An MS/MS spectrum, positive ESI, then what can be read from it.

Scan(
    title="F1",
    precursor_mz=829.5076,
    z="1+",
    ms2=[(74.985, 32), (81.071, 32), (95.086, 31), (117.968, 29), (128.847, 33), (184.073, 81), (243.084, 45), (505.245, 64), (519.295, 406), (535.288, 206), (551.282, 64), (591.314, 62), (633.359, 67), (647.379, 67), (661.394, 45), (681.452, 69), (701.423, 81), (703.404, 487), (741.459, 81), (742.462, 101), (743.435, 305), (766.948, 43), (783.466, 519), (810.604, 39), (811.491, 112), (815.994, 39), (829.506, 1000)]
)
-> Tentative composition C45H74NaO12+. It comes off at 8.4 min.
Assigned peaks: m/z 829.506 C45H74NaO12+ (precursor) | m/z 783.466 C43H68NaO11+ (C2H6O lost) | m/z 742.462 C41H67NaO10+• | m/z 741.459 C43H65O10+ (C2H9NaO2 lost) | m/z 703.404 C37H60NaO11+ (C8H14O lost) | m/z 701.423 C38H62NaO10+ (C7H12O2 lost) | m/z 591.314 C30H48NaO10+ | m/z 551.282 C27H44NaO10+ | m/z 535.288 C27H44NaO9+ | m/z 505.245 C27H37O9+ | m/z 243.084 C9H16NaO6+ | m/z 184.073 C9H12O4+• | m/z 95.086 C7H11+ | m/z 81.071 C6H9+

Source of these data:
Source: Monarda punctata
Mass spectrometer: Orbitrap Fusion
Study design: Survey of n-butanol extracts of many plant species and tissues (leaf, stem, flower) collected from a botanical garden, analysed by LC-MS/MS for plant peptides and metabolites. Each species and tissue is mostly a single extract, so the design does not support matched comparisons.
Setting: botanical garden, adult live plants
Material: stem
Dataset: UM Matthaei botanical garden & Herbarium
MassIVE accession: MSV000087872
